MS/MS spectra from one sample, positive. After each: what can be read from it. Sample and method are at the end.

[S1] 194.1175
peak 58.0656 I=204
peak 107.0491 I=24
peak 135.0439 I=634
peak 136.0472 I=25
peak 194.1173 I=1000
Losses from the precursor: C3H9N to 135.0439. Assigned ions: 135.0439 C8H7O2+, 58.0656 C3H8N+. [M]+ of C11H16NO2; best candidate, uncertain: (4-carboxyphenyl)methyl-trimethylazanium, C[N+](C)(C)Cc1ccc(C(=O)O)cc1. RT = 2.0 min.
Structure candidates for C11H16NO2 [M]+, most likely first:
- (4-carboxyphenyl)methyl-trimethylazanium, C[N+](C)(C)Cc1ccc(C(=O)O)cc1 (0.58)
- (3-carboxyphenyl)methyl-trimethylazanium, C[N+](C)(C)Cc1cccc(C(=O)O)c1 (0.06)
- not listed (0.36)

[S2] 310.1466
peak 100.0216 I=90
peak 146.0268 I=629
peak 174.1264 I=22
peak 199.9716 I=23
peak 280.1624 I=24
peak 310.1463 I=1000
Main product ions: 146.0268 C5H8NO2S+, 100.0216 C4H6NS+. Likely formula C16H23NO3S ([M+H]+, ion C16H24NO3S+). RT = 1.9 min

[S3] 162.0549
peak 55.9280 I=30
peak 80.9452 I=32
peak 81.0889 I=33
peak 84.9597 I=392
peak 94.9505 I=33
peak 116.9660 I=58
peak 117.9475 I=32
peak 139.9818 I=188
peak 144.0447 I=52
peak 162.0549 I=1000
Losses from the precursor: H2O to 144.0447. Composition C9H8NO2+; not identified further. This scan alone may not settle the call. RT = 1.8 min

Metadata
Organism or sample type: Rattus
Instrument: Q Exactive
Study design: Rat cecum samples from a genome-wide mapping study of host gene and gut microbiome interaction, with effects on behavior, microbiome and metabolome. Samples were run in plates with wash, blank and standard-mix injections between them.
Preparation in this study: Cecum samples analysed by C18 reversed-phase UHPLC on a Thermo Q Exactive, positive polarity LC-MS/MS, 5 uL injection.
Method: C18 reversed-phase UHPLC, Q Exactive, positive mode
Material: cecum
Study: SEED - Rat Cecum
MassIVE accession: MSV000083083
